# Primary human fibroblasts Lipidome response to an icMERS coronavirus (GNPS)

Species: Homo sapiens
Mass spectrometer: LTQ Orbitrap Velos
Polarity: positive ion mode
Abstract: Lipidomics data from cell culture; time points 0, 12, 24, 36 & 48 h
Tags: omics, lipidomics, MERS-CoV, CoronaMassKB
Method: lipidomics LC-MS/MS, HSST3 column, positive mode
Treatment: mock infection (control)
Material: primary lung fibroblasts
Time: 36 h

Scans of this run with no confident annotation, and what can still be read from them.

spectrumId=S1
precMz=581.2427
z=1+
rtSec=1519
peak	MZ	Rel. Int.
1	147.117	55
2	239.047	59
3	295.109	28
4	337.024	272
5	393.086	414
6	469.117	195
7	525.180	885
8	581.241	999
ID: Losses from the precursor: C4H8 to 525.180. Small ions: 147.117 C11H15+. Ranked ion formulas (unconfirmed): C23H42NaO15+, score 0.09.

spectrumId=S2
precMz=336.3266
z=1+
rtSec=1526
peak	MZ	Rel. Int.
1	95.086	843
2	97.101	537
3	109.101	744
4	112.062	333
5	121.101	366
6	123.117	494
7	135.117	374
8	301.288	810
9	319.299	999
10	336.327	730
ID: Tentatively the lipid FA 22:2 amide (C22H41NO, [M+H]+).
Assigned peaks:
- 336.327 precursor
- 319.299 C22H39O+ (loss of NH3)
- 301.288 C22H37+ (loss of H2O + NH3)
- 135.117 C10H15+
- 123.117 C9H15+
- 121.101 C9H13+
- 109.101 C8H13+
- 97.101 C7H13+
- 95.086 C7H11+

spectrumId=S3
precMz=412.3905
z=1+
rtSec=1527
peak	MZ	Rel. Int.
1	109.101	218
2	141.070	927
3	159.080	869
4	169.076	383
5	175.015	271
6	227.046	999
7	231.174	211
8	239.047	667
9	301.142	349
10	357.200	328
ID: Small ions: 141.070 C11H9+, 109.101 C8H13+.

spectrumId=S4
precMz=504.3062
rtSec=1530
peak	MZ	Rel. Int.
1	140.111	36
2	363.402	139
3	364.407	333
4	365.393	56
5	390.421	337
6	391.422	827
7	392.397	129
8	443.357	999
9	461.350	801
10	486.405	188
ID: Ion formula C23H48NNaO7P+; adduct and structure open. This scan alone may not settle the call. Some main peaks are unassigned, so the spectrum may be mixed.

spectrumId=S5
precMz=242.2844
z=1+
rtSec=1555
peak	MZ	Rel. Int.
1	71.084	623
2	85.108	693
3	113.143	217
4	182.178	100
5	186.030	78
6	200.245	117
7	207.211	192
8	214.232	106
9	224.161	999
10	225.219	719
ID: Ion formula probably C16H36N+. Some main peaks are unassigned, so the spectrum may be mixed.

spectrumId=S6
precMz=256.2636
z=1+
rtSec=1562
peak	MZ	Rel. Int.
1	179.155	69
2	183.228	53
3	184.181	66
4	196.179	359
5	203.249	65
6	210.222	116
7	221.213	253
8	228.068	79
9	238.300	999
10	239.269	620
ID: Ion formula probably C16H34NO+. This scan alone may not settle the call.

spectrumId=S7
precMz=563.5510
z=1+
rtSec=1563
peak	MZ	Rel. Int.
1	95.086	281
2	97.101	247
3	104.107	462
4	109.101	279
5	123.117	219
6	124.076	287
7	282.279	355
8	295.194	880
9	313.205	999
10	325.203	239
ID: Small ions: 124.076 C7H10NO+, 123.117 C9H15+, 109.101 C8H13+, 104.107 C5H14NO+, 97.101 C7H13+, 95.086 C7H11+. Possible markers: 104.107 (choline).

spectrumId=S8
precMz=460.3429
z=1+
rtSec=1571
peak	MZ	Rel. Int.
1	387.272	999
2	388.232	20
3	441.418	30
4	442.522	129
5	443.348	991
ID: Ion formula C28H46NO4+; adduct and structure open. This scan alone may not settle the call. Some main peaks are unassigned, so the spectrum may be mixed.

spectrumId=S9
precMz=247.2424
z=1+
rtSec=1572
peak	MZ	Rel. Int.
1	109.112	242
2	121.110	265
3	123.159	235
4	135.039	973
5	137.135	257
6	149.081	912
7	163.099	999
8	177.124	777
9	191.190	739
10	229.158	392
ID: Ion formula C18H31+; adduct and structure open. This scan alone may not settle the call. Some main peaks are unassigned, so the spectrum may be mixed.

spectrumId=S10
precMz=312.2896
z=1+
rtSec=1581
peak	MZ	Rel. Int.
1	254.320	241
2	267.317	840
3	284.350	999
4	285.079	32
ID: Ion formula C19H38NO2+; adduct and structure open. Some main peaks are unassigned, so the spectrum may be mixed.

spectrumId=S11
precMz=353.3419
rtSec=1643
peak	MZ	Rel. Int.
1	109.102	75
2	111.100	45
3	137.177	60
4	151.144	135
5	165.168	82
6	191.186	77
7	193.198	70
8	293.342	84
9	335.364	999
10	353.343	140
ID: Ion formula C23H45O2+; adduct and structure open. This scan alone may not settle the call. Some main peaks are unassigned, so the spectrum may be mixed.

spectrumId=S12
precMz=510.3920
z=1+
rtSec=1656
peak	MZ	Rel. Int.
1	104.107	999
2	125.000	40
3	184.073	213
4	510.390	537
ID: Probably LPC O-18:0, C26H56NO6P, as [M+H]+.
Assigned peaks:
- 510.390 precursor
- 184.073 C5H15NO4P+
- 104.107 C5H14NO+

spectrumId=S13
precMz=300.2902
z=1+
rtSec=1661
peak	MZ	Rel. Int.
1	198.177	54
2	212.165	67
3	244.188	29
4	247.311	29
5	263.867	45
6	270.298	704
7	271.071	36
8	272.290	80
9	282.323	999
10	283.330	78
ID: Ion formula C18H38NO2+; adduct and structure open.

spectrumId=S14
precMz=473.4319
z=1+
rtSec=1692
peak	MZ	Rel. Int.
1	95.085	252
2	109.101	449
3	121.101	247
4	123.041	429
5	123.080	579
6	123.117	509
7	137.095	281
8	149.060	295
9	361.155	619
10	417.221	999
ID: Small ions: 123.117 C9H15+, 121.101 C9H13+, 109.101 C8H13+, 95.085 C7H11+.

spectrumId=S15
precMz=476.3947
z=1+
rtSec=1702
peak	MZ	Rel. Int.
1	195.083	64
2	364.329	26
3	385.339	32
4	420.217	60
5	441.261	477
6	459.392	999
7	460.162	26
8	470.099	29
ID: Ion formula probably C26H54NO6+.

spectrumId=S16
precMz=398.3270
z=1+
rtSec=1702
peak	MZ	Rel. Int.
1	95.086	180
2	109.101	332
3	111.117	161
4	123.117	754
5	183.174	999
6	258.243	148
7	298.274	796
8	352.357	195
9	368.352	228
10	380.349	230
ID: Ion formula probably C23H44NO4+.
Assigned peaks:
- 298.274 C18H36NO2+
- 258.243 C15H32NO2+
- 183.174 C12H23O+
- 123.117 C9H15+
- 111.117 C8H15+
- 109.101 C8H13+
- 95.086 C7H11+

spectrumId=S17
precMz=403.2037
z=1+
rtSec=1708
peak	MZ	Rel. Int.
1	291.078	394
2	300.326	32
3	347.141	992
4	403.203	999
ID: Ion formula probably C23H32O4P+.
Possible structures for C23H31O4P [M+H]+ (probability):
- Cc1cc2c(c(C(C)(C)C)c1)OP(=O)(O)Oc1c(cc(C)cc1C(C)(C)C)C2: 0.16
- other: 0.84
Assigned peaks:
- 403.203 precursor
- 347.141 C19H24O4P+ (loss of C4H8)
- 291.078 C15H16O4P+

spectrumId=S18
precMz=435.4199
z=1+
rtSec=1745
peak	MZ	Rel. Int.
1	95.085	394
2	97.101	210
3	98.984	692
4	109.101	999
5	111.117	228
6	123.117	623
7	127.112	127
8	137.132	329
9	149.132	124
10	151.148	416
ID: Ion formula probably C29H55O2+. This scan alone may not settle the call.
Assigned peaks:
- 151.148 C11H19+
- 149.132 C11H17+
- 137.132 C10H17+
- 127.112 C8H15O+
- 123.117 C9H15+
- 111.117 C8H15+
- 109.101 C8H13+
- 97.101 C7H13+
- 95.085 C7H11+

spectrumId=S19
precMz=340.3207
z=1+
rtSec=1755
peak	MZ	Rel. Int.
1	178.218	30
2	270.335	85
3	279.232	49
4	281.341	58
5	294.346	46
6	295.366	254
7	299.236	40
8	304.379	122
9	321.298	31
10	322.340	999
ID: Ion formula probably C21H42NO2+.

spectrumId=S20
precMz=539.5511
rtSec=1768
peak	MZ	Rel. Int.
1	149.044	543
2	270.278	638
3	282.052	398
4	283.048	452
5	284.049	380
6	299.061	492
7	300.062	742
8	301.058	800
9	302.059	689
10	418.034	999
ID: The ion at 270.278 would be the monomer if this is a proton-bound dimer.

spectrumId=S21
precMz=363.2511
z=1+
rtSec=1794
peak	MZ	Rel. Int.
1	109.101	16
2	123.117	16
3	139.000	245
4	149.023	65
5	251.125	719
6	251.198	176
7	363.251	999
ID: [M+Na]+ of C20H36O4; probably Bis(2-ethylhexyl), CCCCC(CC)COC(=O)C=CC(=O)OCC(CC)CCCC or a near isomer.
Possible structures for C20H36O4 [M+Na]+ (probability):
- Bis(2-ethylhexyl), CCCCC(CC)COC(=O)C=CC(=O)OCC(CC)CCCC: 0.38
- 2-Butenedioic acid (2Z)-, dioctyl ester, CCCCCCCCOC(=O)C=CC(=O)OCCCCCCCC: 0.07
- bis(6-methylheptyl) (Z)-but-2-enedioate, CC(C)CCCCCOC(=O)C=CC(=O)OCCCCCC(C)C: 0.03
- other: 0.52
Assigned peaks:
- 363.251 precursor
- 251.198 C14H28NaO2+
- 251.125 C12H20NaO4+
- 139.000 C4H4NaO4+

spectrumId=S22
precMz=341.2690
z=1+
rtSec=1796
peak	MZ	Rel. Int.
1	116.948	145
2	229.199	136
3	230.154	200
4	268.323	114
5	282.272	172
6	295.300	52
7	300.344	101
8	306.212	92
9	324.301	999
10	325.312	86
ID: Ion formula C20H37O4+; adduct and structure open. This ion alone may not settle the call. Some main peaks are unassigned, so the spectrum may be mixed.

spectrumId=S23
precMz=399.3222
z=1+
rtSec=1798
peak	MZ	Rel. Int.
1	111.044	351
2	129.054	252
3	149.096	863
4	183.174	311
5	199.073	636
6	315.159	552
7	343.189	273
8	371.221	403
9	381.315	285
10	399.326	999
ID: Unknown.

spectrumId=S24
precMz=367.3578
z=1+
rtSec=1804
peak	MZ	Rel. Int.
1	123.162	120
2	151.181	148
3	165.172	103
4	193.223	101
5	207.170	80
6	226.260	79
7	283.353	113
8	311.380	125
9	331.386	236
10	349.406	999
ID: Ion formula C24H47O2+; adduct and structure open. This scan alone may not settle the call. Some main peaks are unassigned, so the spectrum may be mixed.

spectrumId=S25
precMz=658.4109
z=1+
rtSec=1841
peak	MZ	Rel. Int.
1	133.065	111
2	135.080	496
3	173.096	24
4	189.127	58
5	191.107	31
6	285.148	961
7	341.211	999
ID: Ion C41H56NO6+, likely [M+NH4]+ of C41H52O6; structure open. Likely class: Benzene and substituted derivatives.
Possible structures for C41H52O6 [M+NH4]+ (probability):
- CC(C)(C)c1ccc(OCC(O)COc2ccc(C(C)(C)c3ccc(OCC(O)COc4ccc(C(C)(C)C)cc4)cc3)cc2)cc1 (in silico): 0.22
- other: 0.78
Assigned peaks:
- 341.211 C22H29O3+
- 285.148 C18H21O3+
- 189.127 C13H17O+
- 135.080 C9H11O+
- 133.065 C9H9O+

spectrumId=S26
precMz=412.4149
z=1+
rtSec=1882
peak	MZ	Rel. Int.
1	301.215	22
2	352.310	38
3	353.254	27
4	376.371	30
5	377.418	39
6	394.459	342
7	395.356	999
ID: Ion formula probably C26H54NO2+. This ion alone may not settle the call. Some main peaks are unassigned, so the spectrum may be mixed.

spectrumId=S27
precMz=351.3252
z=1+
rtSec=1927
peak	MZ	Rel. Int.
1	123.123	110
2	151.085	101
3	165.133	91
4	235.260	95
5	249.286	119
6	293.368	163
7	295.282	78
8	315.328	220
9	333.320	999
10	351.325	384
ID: Ion formula C23H43O2+; adduct and structure open. This scan alone may not settle the call. Some main peaks are unassigned, so the spectrum may be mixed.

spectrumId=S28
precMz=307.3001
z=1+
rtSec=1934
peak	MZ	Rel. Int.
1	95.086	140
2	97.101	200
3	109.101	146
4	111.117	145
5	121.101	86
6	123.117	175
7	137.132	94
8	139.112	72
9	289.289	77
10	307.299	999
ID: Ion formula C21H39O+; adduct and structure open.
Assigned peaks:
- 307.299 precursor
- 289.289 C21H37+ (loss of H2O)
- 139.112 C9H15O+
- 137.132 C10H17+
- 123.117 C9H15+
- 121.101 C9H13+
- 111.117 C8H15+
- 109.101 C8H13+
- 97.101 C7H13+
- 95.086 C7H11+

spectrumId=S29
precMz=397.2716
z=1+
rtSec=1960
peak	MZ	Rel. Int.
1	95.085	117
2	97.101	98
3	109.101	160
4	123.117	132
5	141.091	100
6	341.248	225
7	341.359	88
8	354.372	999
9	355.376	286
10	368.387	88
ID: Ion formula probably C21H42KO4+. This ion alone may not settle the call.

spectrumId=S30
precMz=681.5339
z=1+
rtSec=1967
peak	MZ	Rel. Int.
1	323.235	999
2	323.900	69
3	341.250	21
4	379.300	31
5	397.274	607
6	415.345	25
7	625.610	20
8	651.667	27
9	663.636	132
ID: Ranked ion formulas (unconfirmed): C46H69N2O2+, score 0.10.
